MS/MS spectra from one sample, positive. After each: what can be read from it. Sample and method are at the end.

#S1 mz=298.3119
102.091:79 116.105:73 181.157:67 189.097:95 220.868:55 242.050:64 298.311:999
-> Tentative composition C19H40NO+. This scan alone may not settle the call. It comes off at 7.9 min.

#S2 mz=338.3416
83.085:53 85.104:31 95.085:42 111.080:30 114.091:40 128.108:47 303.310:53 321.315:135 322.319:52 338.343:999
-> Likely the lipid FA 22:1 amide (C22H43NO, [M+H]+). Estimated probability 0.89. It comes off at 8.4 min.

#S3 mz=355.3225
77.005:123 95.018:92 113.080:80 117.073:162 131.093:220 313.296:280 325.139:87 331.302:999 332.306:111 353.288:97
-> Not annotated. It comes off at 7.5 min.

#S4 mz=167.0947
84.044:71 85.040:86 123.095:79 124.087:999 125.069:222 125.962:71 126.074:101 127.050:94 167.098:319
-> Fragments with one fitting formula: 85.040 C3H5N2O+. It comes off at 8.1 min.

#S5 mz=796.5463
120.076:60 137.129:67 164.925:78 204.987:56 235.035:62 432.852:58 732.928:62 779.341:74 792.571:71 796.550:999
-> Tentative composition C42H80NNaO9P+. Another ion of the same compound would help confirm this. It comes off at 5.9 min.

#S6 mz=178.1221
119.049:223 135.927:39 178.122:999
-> Ion formula C11H16NO+; adduct and structure open. This scan alone may not settle the call. Estimated probability 0.97. It comes off at 7.0 min.

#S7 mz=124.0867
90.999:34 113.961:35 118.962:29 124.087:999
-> C6H10N3+; most likely C6H9N3 as [M+H]+. No structure assigned. It comes off at 6.2 min.

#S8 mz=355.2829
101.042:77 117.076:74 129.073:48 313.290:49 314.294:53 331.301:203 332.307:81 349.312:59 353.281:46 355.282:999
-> Tentative composition C21H39O4+. This scan alone may not settle the call. It comes off at 6.8 min.

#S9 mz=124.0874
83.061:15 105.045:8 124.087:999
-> Tentative composition C6H10N3+. This scan alone may not settle the call. Estimated probability 0.86. It comes off at 8.0 min.

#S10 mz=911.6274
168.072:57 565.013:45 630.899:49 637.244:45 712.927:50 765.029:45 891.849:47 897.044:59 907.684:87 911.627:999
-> Tentative composition C45H92NaO16+. Another ion of the same compound would help confirm this. It comes off at 6.4 min.

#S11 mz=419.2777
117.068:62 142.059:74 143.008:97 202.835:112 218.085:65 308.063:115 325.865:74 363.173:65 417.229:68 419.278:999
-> Tentative composition C25H39O5+. This scan alone may not settle the call. It comes off at 6.5 min.

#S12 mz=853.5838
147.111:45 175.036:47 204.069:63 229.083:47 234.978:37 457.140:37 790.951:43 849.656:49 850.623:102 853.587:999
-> Tentative composition C42H86NaO15+. Another ion of the same compound would help confirm this. It comes off at 6.1 min.

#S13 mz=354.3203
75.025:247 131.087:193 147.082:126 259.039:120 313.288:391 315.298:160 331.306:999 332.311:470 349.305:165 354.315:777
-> Not annotated. It comes off at 7.5 min.

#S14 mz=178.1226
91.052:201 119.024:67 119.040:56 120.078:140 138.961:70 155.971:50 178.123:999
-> Tentative composition C11H16NO+. It comes off at 6.2 min.

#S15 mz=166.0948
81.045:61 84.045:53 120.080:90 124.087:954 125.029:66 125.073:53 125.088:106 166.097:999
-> Fragments with one fitting formula: 120.080 C8H10N+, 84.045 C4H6NO+. It comes off at 7.2 min.

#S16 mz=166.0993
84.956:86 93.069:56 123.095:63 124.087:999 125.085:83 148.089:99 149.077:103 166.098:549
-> Neutral losses: C2H2O to 124.087. Fragments with one fitting formula: 93.069 C7H9+. It comes off at 6.3 min.

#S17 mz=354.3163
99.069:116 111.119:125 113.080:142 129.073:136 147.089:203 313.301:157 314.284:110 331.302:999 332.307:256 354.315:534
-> Unknown. It comes off at 7.1 min.

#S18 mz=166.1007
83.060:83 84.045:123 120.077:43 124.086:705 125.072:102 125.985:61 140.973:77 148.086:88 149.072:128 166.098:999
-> No confident match or formula. It comes off at 7.5 min.

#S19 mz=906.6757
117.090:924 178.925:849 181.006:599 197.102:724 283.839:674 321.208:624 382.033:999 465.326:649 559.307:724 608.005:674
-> Tentative composition C45H96NO16+. This scan alone may not settle the call. It comes off at 6.4 min.

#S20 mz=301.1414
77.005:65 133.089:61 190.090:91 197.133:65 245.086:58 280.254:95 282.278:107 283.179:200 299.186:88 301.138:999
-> Tentative composition C16H22NaO4+. This scan alone may not settle the call. It comes off at 6.3 min.

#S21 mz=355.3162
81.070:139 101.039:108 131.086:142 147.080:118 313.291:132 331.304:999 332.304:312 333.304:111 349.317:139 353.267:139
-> Fragments with one fitting formula: 131.086 C10H11+, 101.039 C8H5+, 81.070 C6H9+. It comes off at 8.0 min.

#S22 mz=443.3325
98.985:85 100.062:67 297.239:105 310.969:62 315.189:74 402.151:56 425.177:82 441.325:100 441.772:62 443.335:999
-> Tentative composition C23H48NaO6+. Another ion of the same compound would help confirm this. It comes off at 6.7 min.

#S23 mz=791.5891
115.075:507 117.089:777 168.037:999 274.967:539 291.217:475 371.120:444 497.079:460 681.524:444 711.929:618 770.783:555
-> Tentative composition C42H84N2O9P+. This scan alone may not settle the call. It comes off at 5.9 min.

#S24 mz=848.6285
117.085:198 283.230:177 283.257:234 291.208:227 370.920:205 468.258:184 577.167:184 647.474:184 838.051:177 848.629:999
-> Tentative composition C42H90NO15+. This scan alone may not settle the call. Much of the strong signal is not assigned to this ion. It comes off at 6.1 min.

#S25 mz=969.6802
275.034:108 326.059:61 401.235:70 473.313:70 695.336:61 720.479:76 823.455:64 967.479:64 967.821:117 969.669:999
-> Tentative composition C54H97O14+. Another ion of the same compound would help confirm this. It comes off at 6.6 min.

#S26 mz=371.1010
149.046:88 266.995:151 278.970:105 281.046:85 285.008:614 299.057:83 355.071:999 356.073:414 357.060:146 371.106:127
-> Likely siloxane background ion. Estimated probability 0.95. It comes off at 7.6 min.

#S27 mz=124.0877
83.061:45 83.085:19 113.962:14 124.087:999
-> Tentative composition C6H10N3+. This scan alone may not settle the call. Estimated probability 0.78. It comes off at 7.6 min.

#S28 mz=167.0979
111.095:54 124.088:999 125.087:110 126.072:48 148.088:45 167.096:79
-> C6H13N3NaO+; most likely C6H13N3O as [M+Na]+. No structure assigned. What was isolated is the M+1 isotope of that ion. Estimated probability 0.73. It comes off at 8.3 min.

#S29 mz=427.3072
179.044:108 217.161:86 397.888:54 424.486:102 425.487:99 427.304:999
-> Tentative composition C25H39N4O2+. It comes off at 7.3 min.

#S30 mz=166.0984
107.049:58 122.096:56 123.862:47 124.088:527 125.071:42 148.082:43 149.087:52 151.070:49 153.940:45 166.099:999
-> Ranked ion formulas (unconfirmed): C8H12N3O+ (56% of fragment height). If right, neutral C8H11N3O, [M+H]+. Neutral losses: C2H2O to 124.088. Fragments with one fitting formula: 125.071 C6H9N2O+, 122.096 C8H12N+, 107.049 C7H7O+. It comes off at 8.1 min.

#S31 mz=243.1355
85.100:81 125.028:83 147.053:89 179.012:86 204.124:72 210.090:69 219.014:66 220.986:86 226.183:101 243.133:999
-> Tentative composition C14H20NaO2+. This scan alone may not settle the call. It comes off at 5.8 min.

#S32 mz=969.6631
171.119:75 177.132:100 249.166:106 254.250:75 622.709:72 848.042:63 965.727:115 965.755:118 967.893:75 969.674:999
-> Tentative composition C48H98NaO17+. Another ion of the same compound would help confirm this. It comes off at 6.6 min.

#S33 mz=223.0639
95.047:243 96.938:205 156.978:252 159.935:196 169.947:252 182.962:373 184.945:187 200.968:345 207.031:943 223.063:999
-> Tentative composition C9H19S3+. This scan alone may not settle the call. Much of the strong signal is not assigned to this ion. It comes off at 8.1 min.

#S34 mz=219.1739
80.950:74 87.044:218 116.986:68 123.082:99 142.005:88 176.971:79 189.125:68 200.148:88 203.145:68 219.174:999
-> Tentative composition C15H23O+. This scan alone may not settle the call. It comes off at 6.2 min.

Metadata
Mass spectrometer: maXis
Study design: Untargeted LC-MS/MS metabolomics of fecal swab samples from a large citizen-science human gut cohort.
Run details: run type: blank
Dataset: AmericanGut3K dataset
